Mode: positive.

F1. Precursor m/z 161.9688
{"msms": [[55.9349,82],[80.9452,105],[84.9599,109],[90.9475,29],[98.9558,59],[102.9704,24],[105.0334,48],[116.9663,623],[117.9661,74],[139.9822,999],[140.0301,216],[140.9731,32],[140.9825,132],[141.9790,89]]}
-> Reads as inorganic or metal-containing ion. Eluted at 0.2 min.

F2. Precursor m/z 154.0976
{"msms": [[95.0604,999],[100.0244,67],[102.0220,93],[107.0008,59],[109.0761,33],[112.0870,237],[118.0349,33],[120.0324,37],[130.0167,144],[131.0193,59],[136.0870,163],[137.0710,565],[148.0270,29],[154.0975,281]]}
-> Likely N-Acetylhistamine, CC(=O)NCCc1c[nH]cn1 (C7H11N3O, [M+H]+). This scan alone may not settle the call. Eluted at 0.3 min.
Structure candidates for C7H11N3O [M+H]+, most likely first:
N-Acetylhistamine, CC(=O)NCCc1c[nH]cn1: 0.82
something else: 0.18
Assigned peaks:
154.0975: precursor
137.0710: C7H9N2O+ loss of NH3
136.0870: C7H10N3+ loss of H2O
112.0870: C5H10N3+ loss of C2H2O
95.0604: C5H7N2+ (*CCc1c[nH]cn1)

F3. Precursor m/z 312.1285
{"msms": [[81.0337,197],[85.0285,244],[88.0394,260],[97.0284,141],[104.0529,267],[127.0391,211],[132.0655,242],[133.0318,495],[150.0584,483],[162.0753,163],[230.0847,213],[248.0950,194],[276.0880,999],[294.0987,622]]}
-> Ion formula probably C11H22NO9+. This scan alone may not settle the call. Much of the strong signal is not assigned to this ion. Eluted at 0.3 min.

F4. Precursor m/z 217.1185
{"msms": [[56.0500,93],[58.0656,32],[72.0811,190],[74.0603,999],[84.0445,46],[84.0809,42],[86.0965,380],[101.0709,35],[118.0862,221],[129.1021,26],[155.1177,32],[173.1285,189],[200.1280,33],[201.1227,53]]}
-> Tentatively H-thr-pro-oh, CC(O)C(N)C(=O)N1CCCC1C(=O)O or a related isomer (C9H16N2O4, [M+H]+). Likely class: Carboxylic acids and derivatives. Eluted at 0.3 min.
Structure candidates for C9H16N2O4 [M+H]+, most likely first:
H-thr-pro-oh, CC(O)C(N)C(=O)N1CCCC1C(=O)O: 0.68
something else: 0.32
Assigned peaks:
173.1285: C8H17N2O2+ loss of CO2
118.0862: C5H12NO2+ loss of C4H5NO2
86.0965: C5H12N+ loss of C4H5NO4
84.0809: C5H10N+ loss of C4H7NO4
84.0445: C4H6NO+ loss of C5H11NO3
74.0603: C3H8NO+ loss of C6H9NO3
72.0811: C4H10N+ loss of C5H7NO4
56.0500: C3H6N+ loss of C6H11NO4

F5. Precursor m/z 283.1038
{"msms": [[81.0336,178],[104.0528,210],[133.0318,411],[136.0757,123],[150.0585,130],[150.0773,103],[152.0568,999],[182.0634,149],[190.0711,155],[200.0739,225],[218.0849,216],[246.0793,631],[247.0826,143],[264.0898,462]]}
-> Ion C10H20NO6S+, likely [M+H]+ of C10H19NO6S; structure open. The selected precursor is its M+1 isotope peak. Eluted at 0.4 min.

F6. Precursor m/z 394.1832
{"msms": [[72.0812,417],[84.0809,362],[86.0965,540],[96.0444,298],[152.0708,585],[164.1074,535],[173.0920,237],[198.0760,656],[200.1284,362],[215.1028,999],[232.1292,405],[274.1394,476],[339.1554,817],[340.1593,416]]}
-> By mass alone: 173.0920 C7H13N2O3+, 164.1074 C10H14NO+, 152.0708 C8H10NO2+, 96.0444 C5H6NO+, 86.0965 C5H12N+, 84.0809 C5H10N+, 72.0812 C4H10N+. Commonly read as 86.0965 (leucine or isoleucine immonium), 84.0809 (lysine or pipecolate immonium), though other structures fit. Eluted at 0.4 min.

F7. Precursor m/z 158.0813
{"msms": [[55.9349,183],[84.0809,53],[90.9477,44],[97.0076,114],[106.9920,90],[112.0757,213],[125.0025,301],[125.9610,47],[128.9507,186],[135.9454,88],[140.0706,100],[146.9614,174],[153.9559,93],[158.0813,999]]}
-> Ion formula probably C7H12NO3+. Eluted at 0.4 min.

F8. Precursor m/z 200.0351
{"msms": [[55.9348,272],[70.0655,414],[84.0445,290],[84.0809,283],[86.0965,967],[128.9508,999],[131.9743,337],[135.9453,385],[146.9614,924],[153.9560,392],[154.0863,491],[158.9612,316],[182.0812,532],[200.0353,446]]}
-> Likely iron adduct ion: FeC5H12N4O+. Eluted at 0.5 min.

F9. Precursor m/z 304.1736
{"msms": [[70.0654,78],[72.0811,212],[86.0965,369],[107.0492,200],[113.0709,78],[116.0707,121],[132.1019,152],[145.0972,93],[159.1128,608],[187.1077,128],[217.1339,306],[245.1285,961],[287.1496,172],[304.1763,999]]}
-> Ion C15H22N5O2+, likely [M+H]+ of C15H21N5O2; structure open. Eluted at 0.7 min.
Structure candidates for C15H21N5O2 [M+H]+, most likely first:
N=C(N)NCCCC1NC(=O)C(Cc2ccccc2)NC1=O: 0.15
something else: 0.85
Assigned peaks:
304.1763: precursor
287.1496: C15H19N4O2+ loss of NH3
245.1285: C14H17N2O2+ loss of CH5N3
217.1339: C13H17N2O+ loss of C2H5N3O
159.1128: C7H15N2O2+ loss of C8H7N3
145.0972: C6H13N2O2+ loss of C9H9N3
132.1019: C6H14NO2+ loss of C9H8N4
116.0707: C5H10NO2+ loss of C10H12N4
113.0709: C5H9N2O+ loss of C10H13N3O
107.0492: C7H7O+ loss of C8H15N5O
86.0965: C5H12N+
72.0811: C4H10N+
70.0654: C4H8N+

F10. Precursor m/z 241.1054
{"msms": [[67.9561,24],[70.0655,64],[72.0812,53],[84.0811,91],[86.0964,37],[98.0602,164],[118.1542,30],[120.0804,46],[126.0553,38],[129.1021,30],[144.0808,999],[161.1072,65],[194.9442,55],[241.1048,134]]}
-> Tentative formulas, best first: C11H14N4NaO+, score 0.09. By mass alone: 161.1072 C10H13N2+, 144.0808 C10H10N+, 98.0602 C5H8NO+, 84.0811 C5H10N+, 72.0812 C4H10N+, 70.0655 C4H8N+. Eluted at 0.8 min.

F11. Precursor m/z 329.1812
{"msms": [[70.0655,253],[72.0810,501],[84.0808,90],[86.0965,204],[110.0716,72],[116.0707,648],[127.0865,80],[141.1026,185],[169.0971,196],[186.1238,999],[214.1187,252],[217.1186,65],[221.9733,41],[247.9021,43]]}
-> Tentatively Asn-Val-Pro, CC(C)C(NC(=O)C(N)CC(N)=O)C(=O)N1CCCC1C(=O)O or a related isomer (C14H24N4O5, [M+H]+). Likely class: Carboxylic acids and derivatives. Eluted at 0.8 min.
Structure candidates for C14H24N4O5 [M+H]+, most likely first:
Asn-Val-Pro, CC(C)C(NC(=O)C(N)CC(N)=O)C(=O)N1CCCC1C(=O)O: 0.60
something else: 0.40
Assigned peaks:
217.1186: C9H17N2O4+ loss of C5H8N2O
214.1187: C9H16N3O3+ loss of C5H9NO2
186.1238: C8H16N3O2+ loss of C6H9NO3
169.0971: C8H13N2O2+ loss of C6H12N2O3
141.1026: C7H13N2O+ loss of C7H12N2O4
127.0865: C6H11N2O+
116.0707: C5H10NO2+
110.0716: C5H8N3+
86.0965: C5H12N+
84.0808: C5H10N+
72.0810: C4H10N+
70.0655: C4H8N+

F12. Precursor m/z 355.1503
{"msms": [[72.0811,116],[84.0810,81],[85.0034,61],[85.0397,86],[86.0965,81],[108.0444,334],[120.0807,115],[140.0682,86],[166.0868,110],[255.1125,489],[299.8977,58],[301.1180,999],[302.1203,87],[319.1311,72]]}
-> Tentative formulas, best first: C16H23N2O7+, score 0.11. Precursor loses 3 H2O to 301.1180. By mass alone: 166.0868 C9H12NO2+, 120.0807 C8H10N+, 108.0444 C6H6NO+, 86.0965 C5H12N+, 85.0397 C3H5N2O+, 84.0810 C5H10N+, 72.0811 C4H10N+. Eluted at 0.9 min.

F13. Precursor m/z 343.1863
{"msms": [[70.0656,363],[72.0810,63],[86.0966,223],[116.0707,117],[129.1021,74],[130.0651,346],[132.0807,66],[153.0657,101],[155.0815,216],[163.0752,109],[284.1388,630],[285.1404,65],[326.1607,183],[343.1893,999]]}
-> Ion formula probably C17H23N6O2+. Eluted at 1.0 min.
Structure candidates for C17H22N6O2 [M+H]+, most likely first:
NC(N)=NCCCC1NC(=O)C(Cc2c[nH]c3ccccc23)NC1=O: 0.32
something else: 0.68
Assigned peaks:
343.1893: precursor
326.1607: C17H20N5O2+ loss of NH3
284.1388: C16H18N3O2+ loss of CH5N3
163.0752: C10H11O2+ loss of C7H12N6
155.0815: C7H11N2O2+ loss of C10H12N4
153.0657: C7H9N2O2+ loss of C10H14N4
132.0807: C9H10N+
130.0651: C9H8N+
129.1021: C6H13N2O+
116.0707: C5H10NO2+
86.0966: C5H12N+
72.0810: C4H10N+
70.0656: C4H8N+

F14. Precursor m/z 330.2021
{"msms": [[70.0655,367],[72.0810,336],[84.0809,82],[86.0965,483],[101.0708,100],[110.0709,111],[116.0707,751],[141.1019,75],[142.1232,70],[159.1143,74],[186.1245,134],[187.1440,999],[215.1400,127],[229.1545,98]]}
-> Ion C15H28N3O5+, likely [M+H]+ of C15H27N3O5; structure open. Likely class: Carboxylic acids and derivatives. Eluted at 1.1 min.
Structure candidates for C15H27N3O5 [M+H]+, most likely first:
Thr-Ile-Pro, CCC(C)C(NC(=O)C(N)C(C)O)C(=O)N1CCCC1C(=O)O: 0.17
Thr-Leu-Pro, CC(C)CC(NC(=O)C(N)C(C)O)C(=O)N1CCCC1C(=O)O: 0.09
something else: 0.74
Assigned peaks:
229.1545: C11H21N2O3+ loss of C4H7NO2
215.1400: C10H19N2O3+ loss of C5H9NO2
187.1440: C9H19N2O2+ loss of C6H9NO3
186.1245: C8H16N3O2+ loss of C7H12O3
142.1232: C8H16NO+ loss of C7H12N2O4
141.1019: C7H13N2O+ loss of C8H15NO4
116.0707: C5H10NO2+
110.0709: C5H8N3+
101.0708: C4H9N2O+
86.0965: C5H12N+
84.0809: C5H10N+
72.0810: C4H10N+
70.0655: C4H8N+

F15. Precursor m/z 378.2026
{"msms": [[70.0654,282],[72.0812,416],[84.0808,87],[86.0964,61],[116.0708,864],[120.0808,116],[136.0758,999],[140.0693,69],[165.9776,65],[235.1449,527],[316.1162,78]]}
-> Tentatively Tyr-Val-Pro, CC(C)C(NC(=O)C(N)Cc1ccc(O)cc1)C(=O)N1CCCC1C(=O)O or a related isomer (C19H27N3O5, [M+H]+). Likely class: Carboxylic acids and derivatives. Eluted at 1.3 min.
Structure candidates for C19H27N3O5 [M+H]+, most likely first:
Val-Tyr-Pro, CC(C)C(N)C(=O)NC(Cc1ccc(O)cc1)C(=O)N1CCCC1C(=O)O: 0.27
Tyr-Val-Pro, CC(C)C(NC(=O)C(N)Cc1ccc(O)cc1)C(=O)N1CCCC1C(=O)O: 0.20
something else: 0.53
Assigned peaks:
235.1449: C13H19N2O2+ loss of C6H9NO3
136.0758: C8H10NO+
120.0808: C8H10N+
116.0708: C5H10NO2+
86.0964: C5H12N+
84.0808: C5H10N+
72.0812: C4H10N+
70.0654: C4H8N+

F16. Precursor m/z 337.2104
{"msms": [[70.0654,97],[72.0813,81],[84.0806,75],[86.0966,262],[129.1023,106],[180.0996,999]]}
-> By mass alone: 129.1023 C6H13N2O+, 86.0966 C5H12N+, 84.0806 C5H10N+, 72.0813 C4H10N+, 70.0654 C4H8N+. Commonly read as 86.0966 (leucine or isoleucine immonium), though other structures fit. Eluted at 1.8 min.

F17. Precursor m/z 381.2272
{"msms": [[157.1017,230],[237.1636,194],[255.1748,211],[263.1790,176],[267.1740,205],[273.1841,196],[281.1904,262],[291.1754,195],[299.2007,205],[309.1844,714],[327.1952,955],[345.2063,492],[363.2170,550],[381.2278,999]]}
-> Ion C21H33O6+, likely [M+H]+ of C21H32O6; structure open. Eluted at 1.9 min.
Assigned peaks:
381.2278: precursor
363.2170: C21H31O5+ loss of H2O
345.2063: C21H29O4+ loss of 2 H2O
327.1952: C21H27O3+ loss of 3 H2O
309.1844: C21H25O2+ loss of H8O4
299.2007: C20H27O2+ loss of CH6O4
291.1754: C21H23O+ loss of H10O5
281.1904: C20H25O+ loss of CH8O5
273.1841: C18H25O2+ loss of C3H8O4
267.1740: C19H23O+ loss of C2H10O5
263.1790: C20H23+ loss of CH10O6
255.1748: C18H23O+ loss of C3H10O5
237.1636: C18H21+ loss of C3H12O6
157.1017: C12H13+

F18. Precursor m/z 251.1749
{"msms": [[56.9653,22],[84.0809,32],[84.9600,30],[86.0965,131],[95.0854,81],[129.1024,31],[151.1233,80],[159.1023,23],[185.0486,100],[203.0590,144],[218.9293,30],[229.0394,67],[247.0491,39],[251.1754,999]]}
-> Ion formula probably C14H23N2O2+. This scan alone may not settle the call. Eluted at 2.0 min.

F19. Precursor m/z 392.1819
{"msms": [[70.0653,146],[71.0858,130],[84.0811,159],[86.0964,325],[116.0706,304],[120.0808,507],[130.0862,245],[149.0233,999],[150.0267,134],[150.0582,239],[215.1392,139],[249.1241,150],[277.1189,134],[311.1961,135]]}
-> Ion formula probably C19H26N3O6+. Another ion of the same compound would help confirm this. Eluted at 2.0 min.
Assigned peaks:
277.1189: C14H17N2O4+ loss of C5H9NO2
249.1241: C13H17N2O3+ loss of C6H9NO3
215.1392: C10H19N2O3+ loss of C9H7NO3
149.0233: C8H5O3+
130.0862: C6H12NO2+
120.0808: C8H10N+
116.0706: C5H10NO2+
86.0964: C5H12N+
84.0811: C5H10N+
71.0858: C5H11+
70.0653: C4H8N+

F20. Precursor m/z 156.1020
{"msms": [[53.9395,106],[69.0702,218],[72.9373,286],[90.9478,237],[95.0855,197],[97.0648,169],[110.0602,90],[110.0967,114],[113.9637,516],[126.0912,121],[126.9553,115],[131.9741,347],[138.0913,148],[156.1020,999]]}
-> Ion formula C8H14NO2+; adduct and structure open. Eluted at 2.1 min.

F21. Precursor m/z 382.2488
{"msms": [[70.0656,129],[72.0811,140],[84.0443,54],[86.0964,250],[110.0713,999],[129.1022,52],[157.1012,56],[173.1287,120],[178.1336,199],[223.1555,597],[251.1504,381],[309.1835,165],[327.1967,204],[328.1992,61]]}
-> By mass alone: 173.1287 C8H17N2O2+, 157.1012 C12H13+, 129.1022 C6H13N2O+, 110.0713 C5H8N3+, 86.0964 C5H12N+, 84.0443 C4H6NO+, 72.0811 C4H10N+, 70.0656 C4H8N+. Commonly read as 110.0713 (histidine immonium), 86.0964 (leucine or isoleucine immonium), though other structures fit. Eluted at 2.1 min.

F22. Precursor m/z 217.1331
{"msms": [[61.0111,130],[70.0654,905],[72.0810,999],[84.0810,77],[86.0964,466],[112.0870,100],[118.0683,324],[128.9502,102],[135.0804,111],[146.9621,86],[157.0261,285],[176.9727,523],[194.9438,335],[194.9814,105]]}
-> Ion C13H17N2O+, likely [M+H]+ of C13H16N2O; structure open. Eluted at 2.2 min.
Structure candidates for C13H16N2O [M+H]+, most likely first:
Oxantel, CN1CCCN=C1C=Cc1cccc(O)c1: 0.11
something else: 0.89
Assigned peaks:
135.0804: C9H11O+ loss of C4H6N2
86.0964: C5H12N+ loss of C8H5NO
84.0810: C5H10N+ loss of C8H7NO
72.0810: C4H10N+ loss of C9H7NO
70.0654: C4H8N+ loss of C9H9NO

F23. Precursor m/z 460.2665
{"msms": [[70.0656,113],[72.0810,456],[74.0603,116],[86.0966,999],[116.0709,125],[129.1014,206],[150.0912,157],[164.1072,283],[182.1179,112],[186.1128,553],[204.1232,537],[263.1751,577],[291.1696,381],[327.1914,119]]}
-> By mass alone: 164.1072 C10H14NO+, 150.0912 C9H12NO+, 116.0709 C5H10NO2+, 86.0966 C5H12N+, 74.0603 C3H8NO+, 72.0810 C4H10N+, 70.0656 C4H8N+. Commonly read as 86.0966 (leucine or isoleucine immonium), though other structures fit. Eluted at 2.2 min.

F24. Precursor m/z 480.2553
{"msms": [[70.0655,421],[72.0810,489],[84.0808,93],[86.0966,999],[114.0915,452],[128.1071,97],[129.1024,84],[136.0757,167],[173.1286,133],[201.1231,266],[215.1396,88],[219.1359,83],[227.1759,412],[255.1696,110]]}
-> Tentative formulas, best first: C20H38N3O10+, score 0.35. By mass alone: 173.1286 C8H17N2O2+, 136.0757 C8H10NO+, 129.1024 C6H13N2O+, 128.1071 C7H14NO+, 114.0915 C6H12NO+, 86.0966 C5H12N+, 84.0808 C5H10N+, 72.0810 C4H10N+, 70.0655 C4H8N+. Commonly read as 136.0757 (tyrosine immonium), 86.0966 (leucine or isoleucine immonium), 70.0655 (proline immonium), though other structures fit. Eluted at 2.3 min.

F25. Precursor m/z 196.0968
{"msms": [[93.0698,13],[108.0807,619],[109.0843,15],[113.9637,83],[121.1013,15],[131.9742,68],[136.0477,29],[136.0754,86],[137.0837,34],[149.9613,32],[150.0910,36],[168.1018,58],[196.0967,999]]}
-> Ion C10H14NO3+, likely [M+H]+ of C10H13NO3; structure open. Eluted at 2.8 min.
Structure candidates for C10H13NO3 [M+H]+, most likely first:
3-(5-formyl-2,4-dimethyl-1H-pyrrol-3-yl)propanoic acid, Cc1[nH]c(C=O)c(C)c1CCC(=O)O: 0.50
methyl 3-(2-formyl-4-methyl-1H-pyrrol-3-yl)propanoate, COC(=O)CCc1c(C)c[nH]c1C=O: 0.07
3-(4-ethyl-5-formyl-1H-pyrrol-3-yl)propanoic acid, CCc1c(CCC(=O)O)c[nH]c1C=O: 0.06
something else: 0.37
Assigned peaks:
196.0967: precursor
168.1018: C9H14NO2+ loss of CO
150.0910: C9H12NO+ loss of CH2O2
136.0754: C8H10NO+ loss of C2H4O2
108.0807: C7H10N+ loss of C3H4O3

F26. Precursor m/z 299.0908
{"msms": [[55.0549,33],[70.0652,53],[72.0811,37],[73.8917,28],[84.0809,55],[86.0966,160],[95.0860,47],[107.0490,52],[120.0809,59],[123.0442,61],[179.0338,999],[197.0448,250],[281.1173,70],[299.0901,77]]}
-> By mass alone: 123.0442 C7H7O2+, 120.0809 C8H10N+, 107.0490 C7H7O+, 86.0966 C5H12N+, 84.0809 C5H10N+, 70.0652 C4H8N+. Commonly read as 86.0966 (leucine or isoleucine immonium), though other structures fit. Eluted at 2.9 min.

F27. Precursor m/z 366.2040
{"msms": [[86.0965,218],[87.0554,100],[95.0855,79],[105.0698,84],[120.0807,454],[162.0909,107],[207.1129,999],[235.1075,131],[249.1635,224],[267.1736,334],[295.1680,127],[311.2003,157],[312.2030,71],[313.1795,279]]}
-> Ion C18H28N3O5+, likely [M+H]+ of C18H27N3O5; structure open. This scan alone may not settle the call. Eluted at 2.9 min.
Structure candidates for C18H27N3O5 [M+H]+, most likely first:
Ser-Phe-Leu, CC(C)CC(NC(=O)C(Cc1ccccc1)NC(=O)C(N)CO)C(=O)O: 0.06
Ser-Phe-Ile, CCC(C)C(NC(=O)C(Cc1ccccc1)NC(=O)C(N)CO)C(=O)O: 0.05
something else: 0.89
Assigned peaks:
313.1795: C18H23N3O2+•
295.1680: C18H21N3O+•
267.1736: C17H21N3+•
235.1075: C12H15N2O3+ loss of C6H13NO2
207.1129: C11H15N2O2+ loss of C7H13NO3
162.0909: C10H12NO+
120.0807: C8H10N+
105.0698: C8H9+
95.0855: C7H11+
87.0554: C3H7N2O+
86.0965: C5H12N+

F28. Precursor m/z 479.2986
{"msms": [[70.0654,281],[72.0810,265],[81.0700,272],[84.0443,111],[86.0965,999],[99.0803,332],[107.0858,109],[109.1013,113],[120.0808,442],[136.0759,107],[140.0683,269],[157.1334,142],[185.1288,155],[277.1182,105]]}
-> By mass alone: 136.0759 C8H10NO+, 120.0808 C8H10N+, 109.1013 C8H13+, 107.0858 C8H11+, 99.0803 C6H11O+, 86.0965 C5H12N+, 84.0443 C4H6NO+, 81.0700 C6H9+, 72.0810 C4H10N+, 70.0654 C4H8N+. Commonly read as 120.0808 (phenylalanine immonium), 86.0965 (leucine or isoleucine immonium), 70.0654 (proline immonium), though other structures fit. Eluted at 3.0 min.

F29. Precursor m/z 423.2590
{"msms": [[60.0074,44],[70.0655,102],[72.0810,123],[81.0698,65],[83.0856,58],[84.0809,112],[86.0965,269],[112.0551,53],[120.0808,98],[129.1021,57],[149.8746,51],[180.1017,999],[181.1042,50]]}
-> Ion formula probably C19H36N4NaO5+. Another ion of the same compound would help confirm this. Eluted at 3.1 min.
Assigned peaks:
180.1017: C10H14NO2+
129.1021: C6H13N2O+
120.0808: C8H10N+
86.0965: C5H12N+
84.0809: C5H10N+
83.0856: C6H11+
81.0698: C6H9+
72.0810: C4H10N+
70.0655: C4H8N+
60.0074: CH2NO2+

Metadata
Source: Rattus norvegicus
MS platform: maXis
Preparation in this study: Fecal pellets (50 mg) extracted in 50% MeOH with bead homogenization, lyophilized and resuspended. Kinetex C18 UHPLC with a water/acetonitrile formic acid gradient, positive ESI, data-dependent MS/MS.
Material: feces
Method: C18 reverse-phase LC-MS/MS, positive polarity
Dataset: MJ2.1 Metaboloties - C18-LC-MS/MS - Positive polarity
